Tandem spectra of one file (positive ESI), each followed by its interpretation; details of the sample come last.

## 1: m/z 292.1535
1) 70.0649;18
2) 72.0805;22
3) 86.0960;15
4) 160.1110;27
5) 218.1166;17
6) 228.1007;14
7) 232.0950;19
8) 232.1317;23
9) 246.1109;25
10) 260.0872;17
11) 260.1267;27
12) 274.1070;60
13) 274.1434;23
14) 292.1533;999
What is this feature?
Best ion formula, uncertain: C16H22NO4+. tR 271 s.
Assigned peaks: 292.1533 C16H22NO4+ precursor; 274.1434 C16H20NO3+ (loss of H2O); 260.1267 C15H18NO3+ (loss of CH4O); 246.1109 C14H16NO3+ (loss of C2H6O); 232.1317 C14H18NO2+ (loss of C2H4O2); 232.0950 C13H14NO3+ (loss of C3H8O); 228.1007 C14H14NO2+ (loss of C2H8O2); 218.1166 C13H16NO2+ (loss of C3H6O2); 160.1110 C11H14N+; 86.0960 C5H12N+; 72.0805 C4H10N+; 70.0649 C4H8N+

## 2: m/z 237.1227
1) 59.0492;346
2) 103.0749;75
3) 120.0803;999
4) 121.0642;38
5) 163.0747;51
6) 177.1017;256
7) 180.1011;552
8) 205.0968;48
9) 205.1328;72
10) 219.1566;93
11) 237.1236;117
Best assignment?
Tentatively methyl (2S)-2-[(2-aminoacetyl)amino]-3-phenylpropanoate, COC(=O)C(Cc1ccccc1)NC(=O)CN or a related isomer (C12H16N2O3, [M+H]+). Likely class: Carboxylic acids and derivatives. tR 273 s.
Structure candidates for C12H16N2O3 [M+H]+, most likely first: methyl (2S)-2-[(2-aminoacetyl)amino]-3-phenylpropanoate, COC(=O)C(Cc1ccccc1)NC(=O)CN: 42%; none of these: 58%
Assigned peaks: 237.1236 C12H17N2O3+ precursor; 205.0968 C11H13N2O2+ (loss of CH4O); 180.1011 C10H14NO2+ (loss of C2H3NO); 177.1017 C10H13N2O+ (loss of C2H4O2); 163.0747 C10H11O2+ (loss of C2H6N2O); 120.0803 C8H10N+; 103.0749 C5H11O2+; 59.0492 C3H7O+

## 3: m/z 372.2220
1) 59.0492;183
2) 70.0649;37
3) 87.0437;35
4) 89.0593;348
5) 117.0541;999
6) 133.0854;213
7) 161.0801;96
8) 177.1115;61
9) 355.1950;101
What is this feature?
Likely COC(=O)COCCOCCOCCOCCOCCOCCO (C15H30O9, [M+NH4]+). Likely class: Carboxylic acids and derivatives. tR 277 s.
Structure candidates for C15H30O9 [M+NH4]+, most likely first: COC(=O)COCCOCCOCCOCCOCCOCCO: 73%; O=C(O)CCOCCOCCOCCOCCOCCOCCO: 5%; none of these: 22%
Assigned peaks: 355.1950 C15H31O9+ (loss of NH3); 177.1115 C8H17O4+ (*CCOCCOCCOCCO); 161.0801 C7H13O4+; 133.0854 C6H13O3+ (*CCOCCOCCO); 117.0541 C5H9O3+; 89.0593 C4H9O2+ (*CCOCCO); 59.0492 C3H7O+

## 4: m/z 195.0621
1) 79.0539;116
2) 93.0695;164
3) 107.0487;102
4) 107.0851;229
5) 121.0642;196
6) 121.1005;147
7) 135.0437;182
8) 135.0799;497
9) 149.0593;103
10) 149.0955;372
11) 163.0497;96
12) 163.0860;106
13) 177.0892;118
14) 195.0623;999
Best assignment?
Fragments with one fitting formula: 93.0695 C7H9+, 79.0539 C6H7+. tR 278 s.

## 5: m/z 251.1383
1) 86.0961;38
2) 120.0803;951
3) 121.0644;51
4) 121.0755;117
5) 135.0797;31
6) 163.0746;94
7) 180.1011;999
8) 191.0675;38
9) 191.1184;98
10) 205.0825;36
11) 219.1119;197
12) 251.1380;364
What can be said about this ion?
Tentatively COC(=O)C(Cc1ccccc1)NC(=O)C(C)N or a related isomer (C13H18N2O3, [M+H]+). Likely class: Carboxylic acids and derivatives. tR 278 s.
Structure candidates for C13H18N2O3 [M+H]+, most likely first: COC(=O)C(Cc1ccccc1)NC(=O)C(C)N: 50%; none of these: 50%
Assigned peaks: 251.1380 C13H19N2O3+ precursor; 219.1119 C12H15N2O2+ (loss of CH4O); 180.1011 C10H14NO2+ (loss of C3H5NO); 163.0746 C10H11O2+ (loss of C3H8N2O); 121.0755 C7H9N2+; 121.0644 C8H9O+; 120.0803 C8H10N+

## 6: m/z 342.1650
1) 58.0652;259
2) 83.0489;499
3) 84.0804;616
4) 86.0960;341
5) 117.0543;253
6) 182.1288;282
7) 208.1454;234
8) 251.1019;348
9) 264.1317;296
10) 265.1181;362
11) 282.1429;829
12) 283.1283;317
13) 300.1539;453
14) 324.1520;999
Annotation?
Ion C15H24N3O6+, likely [M+H]+ of C15H23N3O6; structure open. Likely class: Carboxylic acids and derivatives. tR 282 s.
Assigned peaks: 300.1539 C13H22N3O5+ (loss of C2H2O); 283.1283 C13H19N2O5+ (loss of C2H5NO); 282.1429 C13H20N3O4+ (loss of C2H4O2); 265.1181 C13H17N2O4+ (loss of C2H7NO2); 251.1019 C12H15N2O4+ (loss of C3H9NO2); 208.1454 C13H20O2+•; 182.1288 C9H16N3O+; 117.0543 C5H9O3+; 86.0960 C5H12N+; 84.0804 C5H10N+; 83.0489 C5H7O+; 58.0652 C3H8N+

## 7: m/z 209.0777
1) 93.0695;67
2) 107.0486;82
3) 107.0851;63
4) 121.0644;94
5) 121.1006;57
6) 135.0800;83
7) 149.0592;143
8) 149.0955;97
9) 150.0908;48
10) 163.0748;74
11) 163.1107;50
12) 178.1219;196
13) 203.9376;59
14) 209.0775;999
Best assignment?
Fragments with one fitting formula: 107.0851 C8H11+, 93.0695 C7H9+. tR 286 s.

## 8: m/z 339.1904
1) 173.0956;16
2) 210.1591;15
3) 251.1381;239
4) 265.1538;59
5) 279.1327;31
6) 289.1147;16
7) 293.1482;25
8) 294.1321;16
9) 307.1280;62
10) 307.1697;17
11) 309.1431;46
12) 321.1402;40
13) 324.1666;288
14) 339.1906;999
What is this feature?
Best ion formula, uncertain: C17H27N2O5+. tR 289 s.
Assigned peaks: 339.1906 C17H27N2O5+ precursor; 324.1666 C16H24N2O5+•; 309.1431 C15H21N2O5+ (loss of C2H6); 294.1321 C15H20NO5+ (loss of C2H7N); 293.1482 C15H21N2O4+ (loss of C2H6O); 279.1327 C14H19N2O4+ (loss of C3H8O); 265.1538 C14H21N2O3+ (loss of C3H6O2); 251.1381 C13H19N2O3+ (loss of C4H8O2); 173.0956 C12H13O+

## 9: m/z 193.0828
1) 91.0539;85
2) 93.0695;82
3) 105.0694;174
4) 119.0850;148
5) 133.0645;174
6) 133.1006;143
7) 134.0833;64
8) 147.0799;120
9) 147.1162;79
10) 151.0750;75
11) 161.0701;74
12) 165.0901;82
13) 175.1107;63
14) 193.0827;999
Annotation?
Ion C9H14NaO3+, likely [M+Na]+ of C9H14O3; structure open. tR 289 s.
Assigned peaks: 193.0827 C9H14NaO3+ precursor; 151.0750 C9H11O2+ (loss of H3NaO); 133.0645 C9H9O+ (loss of H5NaO2); 119.0850 C9H11+ (loss of H3NaO3); 105.0694 C8H9+ (loss of CH5NaO3); 93.0695 C7H9+; 91.0539 C7H7+

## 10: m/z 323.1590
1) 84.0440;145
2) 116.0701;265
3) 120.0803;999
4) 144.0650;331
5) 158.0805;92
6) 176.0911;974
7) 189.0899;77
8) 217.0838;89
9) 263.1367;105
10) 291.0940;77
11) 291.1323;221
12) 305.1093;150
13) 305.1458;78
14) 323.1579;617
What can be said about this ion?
Tentatively COC(=O)CCC(NC(=O)C(N)Cc1ccccc1)C(=O)OC or a related isomer (C16H22N2O5, [M+H]+). Likely class: Carboxylic acids and derivatives. tR 298 s.
Structure candidates for C16H22N2O5 [M+H]+, most likely first: COC(=O)CCC(NC(=O)C(N)Cc1ccccc1)C(=O)OC: 41%; none of these: 59%
Assigned peaks: 323.1579 C16H23N2O5+ precursor; 291.1323 C15H19N2O4+ (loss of CH4O); 189.0899 C12H13O2+; 176.0911 C7H14NO4+; 158.0805 C7H12NO3+; 144.0650 C6H10NO3+; 120.0803 C8H10N+; 116.0701 C5H10NO2+; 84.0440 C4H6NO+

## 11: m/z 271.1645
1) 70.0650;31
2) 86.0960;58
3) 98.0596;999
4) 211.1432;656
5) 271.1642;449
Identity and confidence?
Best ion formula, uncertain: C13H23N2O4+. Likely class: Carboxylic acids and derivatives. tR 302 s.
Assigned peaks: 271.1642 C13H23N2O4+ precursor; 211.1432 C11H19N2O2+ (loss of C2H4O2); 98.0596 C5H8NO+; 86.0960 C5H12N+

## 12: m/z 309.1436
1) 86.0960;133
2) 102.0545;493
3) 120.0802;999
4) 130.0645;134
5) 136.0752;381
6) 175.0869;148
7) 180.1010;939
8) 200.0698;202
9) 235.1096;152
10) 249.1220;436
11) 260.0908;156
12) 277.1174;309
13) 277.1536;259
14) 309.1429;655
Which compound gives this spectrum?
Tentatively COC(=O)CC(N)C(=O)NC(Cc1ccccc1)C(=O)OC or a related isomer (C15H20N2O5, [M+H]+). Likely class: Carboxylic acids and derivatives. tR 305 s.
Structure candidates for C15H20N2O5 [M+H]+, most likely first: COC(=O)CC(N)C(=O)NC(Cc1ccccc1)C(=O)OC: 49%; none of these: 51%
Assigned peaks: 309.1429 C15H21N2O5+ precursor; 277.1174 C14H17N2O4+ (loss of CH4O); 260.0908 C14H14NO4+ (loss of CH7NO); 249.1220 C13H17N2O3+ (loss of C2H4O2); 200.0698 C12H10NO2+; 180.1010 C10H14NO2+; 175.0869 C10H11N2O+; 136.0752 C8H10NO+; 130.0645 C9H8N+; 120.0802 C8H10N+; 102.0545 C4H8NO2+; 86.0960 C5H12N+

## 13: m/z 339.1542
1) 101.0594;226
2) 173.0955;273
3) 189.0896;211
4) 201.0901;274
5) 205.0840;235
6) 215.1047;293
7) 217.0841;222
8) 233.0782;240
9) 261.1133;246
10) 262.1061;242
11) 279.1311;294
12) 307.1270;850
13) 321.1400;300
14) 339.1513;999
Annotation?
Mass differences fit CH4O to 307.1270. Fragments with one fitting formula: 101.0594 C5H9O2+. tR 313 s.

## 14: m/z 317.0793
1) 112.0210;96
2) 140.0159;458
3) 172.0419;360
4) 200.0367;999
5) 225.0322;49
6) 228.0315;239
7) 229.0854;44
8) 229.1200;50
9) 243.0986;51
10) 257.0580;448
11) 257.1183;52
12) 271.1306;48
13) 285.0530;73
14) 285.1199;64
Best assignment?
Ion C12H17N2O6S+, likely [M+H]+ of C12H16N2O6S; structure open. Likely class: Carboxylic acids and derivatives. tR 314 s.
Assigned peaks: 285.0530 C11H13N2O5S+ (loss of CH4O); 257.0580 C10H13N2O4S+ (loss of C2H4O2); 228.0315 C9H10NO4S+ (loss of C3H7NO2); 225.0322 C9H9N2O3S+ (loss of C3H8O3); 200.0367 C8H10NO3S+; 172.0419 C7H10NO2S+; 140.0159 C6H6NOS+; 112.0210 C5H6NS+

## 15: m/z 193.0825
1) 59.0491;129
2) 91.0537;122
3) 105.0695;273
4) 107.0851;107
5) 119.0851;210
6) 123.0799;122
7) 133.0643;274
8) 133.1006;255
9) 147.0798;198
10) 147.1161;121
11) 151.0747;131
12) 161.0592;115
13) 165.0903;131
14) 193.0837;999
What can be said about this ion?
Ion C9H14NaO3+, likely [M+Na]+ of C9H14O3; structure open. tR 316 s.
Assigned peaks: 193.0837 C9H14NaO3+ precursor; 151.0747 C9H11O2+ (loss of H3NaO); 133.0643 C9H9O+ (loss of H5NaO2); 123.0799 C8H11O+ (loss of CH3NaO2); 119.0851 C9H11+ (loss of H3NaO3); 107.0851 C8H11+ (loss of CH3NaO3); 105.0695 C8H9+ (loss of CH5NaO3); 91.0537 C7H7+; 59.0491 C3H7O+

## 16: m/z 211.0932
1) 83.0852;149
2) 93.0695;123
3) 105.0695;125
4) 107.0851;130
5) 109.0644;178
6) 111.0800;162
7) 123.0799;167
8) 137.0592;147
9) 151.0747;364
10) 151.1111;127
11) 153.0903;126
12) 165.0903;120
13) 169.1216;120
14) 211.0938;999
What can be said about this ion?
Best ion formula, uncertain: C9H16NaO4+. Another ion of the same compound would help confirm this. tR 316 s.
Assigned peaks: 211.0938 C9H16NaO4+ precursor; 153.0903 C9H13O2+ (loss of H3NaO2); 151.0747 C9H11O2+ (loss of H5NaO2); 137.0592 C8H9O2+ (loss of CH7NaO2); 123.0799 C8H11O+ (loss of CH5NaO3); 111.0800 C7H11O+; 109.0644 C7H9O+; 107.0851 C8H11+; 105.0695 C8H9+; 93.0695 C7H9+; 83.0852 C6H11+

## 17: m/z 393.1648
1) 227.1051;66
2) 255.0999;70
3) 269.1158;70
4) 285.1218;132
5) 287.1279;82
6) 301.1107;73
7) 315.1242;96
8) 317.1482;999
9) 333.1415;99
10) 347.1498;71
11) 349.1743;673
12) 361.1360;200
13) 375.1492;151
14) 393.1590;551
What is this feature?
Ranked ion formulas (unconfirmed): C19H25N2O7+ 0.25. Mass differences fit CO2 to 349.1743. tR 317 s.

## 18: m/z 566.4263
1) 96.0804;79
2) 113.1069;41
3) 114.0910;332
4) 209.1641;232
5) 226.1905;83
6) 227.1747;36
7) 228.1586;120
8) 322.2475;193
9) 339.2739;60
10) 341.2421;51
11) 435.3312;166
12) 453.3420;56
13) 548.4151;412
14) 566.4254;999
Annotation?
Tentatively O=C1CCCCCNC(=O)CCCCCNC(=O)CCCCCNC(=O)CCCCCNC(=O)CCCCCN1 (C30H55N5O5, [M+H]+). tR 321 s.
Structure candidates for C30H55N5O5 [M+H]+, most likely first: O=C1CCCCCNC(=O)CCCCCNC(=O)CCCCCNC(=O)CCCCCNC(=O)CCCCCN1: 58%; none of these: 42%
Assigned peaks: 566.4254 C30H56N5O5+ precursor; 548.4151 C30H54N5O4+ (loss of H2O); 453.3420 C24H45N4O4+; 435.3312 C24H43N4O3+; 341.2421 C18H33N2O4+; 339.2739 C18H35N4O2+; 322.2475 C18H32N3O2+; 228.1586 C12H22NO3+; 227.1747 C12H23N2O2+; 226.1905 C12H24N3O+; 209.1641 C12H21N2O+; 114.0910 C6H12NO+; 113.1069 C6H13N2+; 96.0804 C6H10N+

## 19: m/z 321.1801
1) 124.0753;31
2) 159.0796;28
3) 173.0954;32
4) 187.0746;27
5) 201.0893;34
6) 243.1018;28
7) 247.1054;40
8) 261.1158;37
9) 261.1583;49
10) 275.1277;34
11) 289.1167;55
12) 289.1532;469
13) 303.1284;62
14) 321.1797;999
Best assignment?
Best ion formula, uncertain: C17H25N2O4+. Another ion of the same compound would help confirm this. tR 321 s.
Assigned peaks: 321.1797 C17H25N2O4+ precursor; 289.1532 C16H21N2O3+ (loss of CH4O); 261.1583 C15H21N2O2+ (loss of C2H4O2); 201.0893 C13H13O2+; 187.0746 C12H11O2+; 173.0954 C12H13O+; 159.0796 C11H11O+; 124.0753 C7H10NO+

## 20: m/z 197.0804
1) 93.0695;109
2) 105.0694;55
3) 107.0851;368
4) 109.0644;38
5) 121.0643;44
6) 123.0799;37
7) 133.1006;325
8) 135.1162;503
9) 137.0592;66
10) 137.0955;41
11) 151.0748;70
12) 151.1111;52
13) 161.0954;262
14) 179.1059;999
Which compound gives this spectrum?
Composition C10H13O4+; not identified further. A better scan would help confirm this. Some main peaks are unassigned, so the spectrum may be mixed. tR 323 s.

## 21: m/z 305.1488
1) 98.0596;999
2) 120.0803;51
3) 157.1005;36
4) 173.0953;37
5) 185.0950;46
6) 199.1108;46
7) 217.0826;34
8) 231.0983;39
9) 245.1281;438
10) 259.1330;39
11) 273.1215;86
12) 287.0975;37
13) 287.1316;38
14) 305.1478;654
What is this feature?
Ion C16H21N2O4+, likely [M+H]+ of C16H20N2O4; structure open. Likely class: Carboxylic acids and derivatives. tR 325 s.
Structure candidates, most likely first: CNC(CCC(=O)O)C(=O)NC(Cc1ccccc1)C(=O)OC as [M+H-H2O]+: 7%; COC(=O)C(Cc1ccccc1)NC(=O)C1CCC(=O)N1C as [M+H]+ (in silico): 3%; none of these: 90%
Assigned peaks: 305.1478 C16H21N2O4+ precursor; 273.1215 C15H17N2O3+ (loss of CH4O); 245.1281 C14H17N2O2+ (loss of C2H4O2); 199.1108 C14H15O+; 185.0950 C13H13O+; 120.0803 C8H10N+; 98.0596 C5H8NO+

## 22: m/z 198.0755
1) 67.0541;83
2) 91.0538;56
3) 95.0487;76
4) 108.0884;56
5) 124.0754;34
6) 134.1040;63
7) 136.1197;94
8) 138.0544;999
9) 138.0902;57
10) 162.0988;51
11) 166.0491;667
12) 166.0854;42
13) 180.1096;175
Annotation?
Ion C9H12NO4+, likely [M+H]+ of C9H11NO4; structure open. tR 327 s.
Assigned peaks: 166.0491 C8H8NO3+ (loss of CH4O); 138.0544 C7H8NO2+ (loss of C2H4O2); 95.0487 C6H7O+; 91.0538 C7H7+; 67.0541 C5H7+

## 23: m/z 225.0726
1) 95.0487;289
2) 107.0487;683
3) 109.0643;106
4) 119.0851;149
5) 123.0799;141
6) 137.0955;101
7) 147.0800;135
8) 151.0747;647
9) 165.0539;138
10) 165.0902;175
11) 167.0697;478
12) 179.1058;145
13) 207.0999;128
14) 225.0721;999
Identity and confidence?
Best ion formula, uncertain: C9H14NaO5+. Another ion of the same compound would help confirm this. tR 328 s.
Assigned peaks: 225.0721 C9H14NaO5+ precursor; 167.0697 C9H11O3+ (loss of H3NaO2); 165.0539 C9H9O3+ (loss of H5NaO2); 151.0747 C9H11O2+ (loss of H3NaO3); 123.0799 C8H11O+; 109.0643 C7H9O+; 107.0487 C7H7O+; 95.0487 C6H7O+

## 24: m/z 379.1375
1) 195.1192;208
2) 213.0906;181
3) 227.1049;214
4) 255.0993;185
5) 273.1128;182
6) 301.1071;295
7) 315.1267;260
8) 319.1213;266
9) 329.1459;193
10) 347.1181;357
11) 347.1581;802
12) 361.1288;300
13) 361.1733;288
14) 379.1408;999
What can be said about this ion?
Composition C19H23O8+; not identified further. tR 329 s.

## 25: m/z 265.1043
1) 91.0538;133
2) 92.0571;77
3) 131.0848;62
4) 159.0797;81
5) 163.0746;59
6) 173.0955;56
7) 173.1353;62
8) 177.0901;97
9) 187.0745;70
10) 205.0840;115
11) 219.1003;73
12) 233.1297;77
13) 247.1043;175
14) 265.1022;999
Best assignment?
Best ion formula, uncertain: C12H18NaO5+. Another ion of the same compound would help confirm this. tR 331 s.
Assigned peaks: 265.1022 C12H18NaO5+ precursor; 187.0745 C12H11O2+ (loss of H7NaO3); 177.0901 C11H13O2+ (loss of CH5NaO3); 173.0955 C12H13O+ (loss of H5NaO4); 163.0746 C10H11O2+; 159.0797 C11H11O+; 131.0848 C10H11+; 91.0538 C7H7+

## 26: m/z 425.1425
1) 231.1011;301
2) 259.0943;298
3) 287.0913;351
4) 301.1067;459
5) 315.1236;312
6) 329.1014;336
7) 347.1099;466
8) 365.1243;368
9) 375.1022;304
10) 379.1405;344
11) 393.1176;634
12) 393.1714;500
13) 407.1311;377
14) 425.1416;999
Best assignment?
Ion C20H25O10+, likely [M+H]+ of C20H24O10; structure open. tR 332 s.
Assigned peaks: 425.1416 C20H25O10+ precursor; 407.1311 C20H23O9+ (loss of H2O); 393.1176 C19H21O9+ (loss of CH4O); 329.1014 C18H17O6+ (loss of C2H8O4); 301.1067 C17H17O5+; 287.0913 C16H15O5+; 231.1011 C14H15O3+

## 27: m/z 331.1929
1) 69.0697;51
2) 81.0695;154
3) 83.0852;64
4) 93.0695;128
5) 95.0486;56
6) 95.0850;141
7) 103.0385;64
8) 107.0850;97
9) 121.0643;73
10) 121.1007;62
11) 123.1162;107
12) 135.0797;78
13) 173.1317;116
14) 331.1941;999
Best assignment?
Ranked ion formulas (unconfirmed): C17H31O4S+ 0.45. Fragments with one fitting formula: 173.1317 C13H17+, 123.1162 C9H15+, 121.1007 C9H13+, 121.0643 C8H9O+, 107.0850 C8H11+, 103.0385 C4H7O3+, 95.0850 C7H11+, 95.0486 C6H7O+, 93.0695 C7H9+, 83.0852 C6H11+, 81.0695 C6H9+, 69.0697 C5H9+. tR 333 s.

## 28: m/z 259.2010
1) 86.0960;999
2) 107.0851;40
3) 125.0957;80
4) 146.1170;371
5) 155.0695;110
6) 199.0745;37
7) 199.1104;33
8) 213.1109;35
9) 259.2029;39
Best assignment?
[M+H]+ of C13H26N2O3; probably Leu-leu-ome, COC(=O)C(CC(C)C)NC(=O)C(N)CC(C)C or a near isomer. tR 338 s.
Structure candidates for C13H26N2O3 [M+H]+, most likely first: Leu-leu-ome, COC(=O)C(CC(C)C)NC(=O)C(N)CC(C)C: 29%; none of these: 71%
Assigned peaks: 259.2029 C13H27N2O3+ precursor; 146.1170 C7H16NO2+; 125.0957 C8H13O+; 107.0851 C8H11+; 86.0960 C5H12N+

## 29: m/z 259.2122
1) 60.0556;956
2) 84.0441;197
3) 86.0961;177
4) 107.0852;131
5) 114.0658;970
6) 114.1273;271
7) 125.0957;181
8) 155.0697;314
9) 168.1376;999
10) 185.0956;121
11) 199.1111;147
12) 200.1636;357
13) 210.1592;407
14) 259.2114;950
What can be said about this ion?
Ion C12H27N4O2+, likely [M+H]+ of C12H26N4O2; structure open. Likely class: Carboxylic acids and derivatives. A better scan would help confirm this. tR 343 s.
Assigned peaks: 259.2114 C12H27N4O2+ precursor; 210.1592 C11H20N3O+ (loss of CH7NO); 200.1636 C11H22NO2+ (loss of CH5N3); 168.1376 C10H18NO+ (loss of C2H9N3O); 125.0957 C8H13O+; 114.1273 C7H16N+; 114.0658 C4H8N3O+; 107.0852 C8H11+; 86.0961 C5H12N+; 84.0441 C4H6NO+

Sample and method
Source given for the study: environmental samples
Run details: extract: PPL solid-phase extraction; method: laboratory 16; material: algae extract 45% in marine DOM
Title: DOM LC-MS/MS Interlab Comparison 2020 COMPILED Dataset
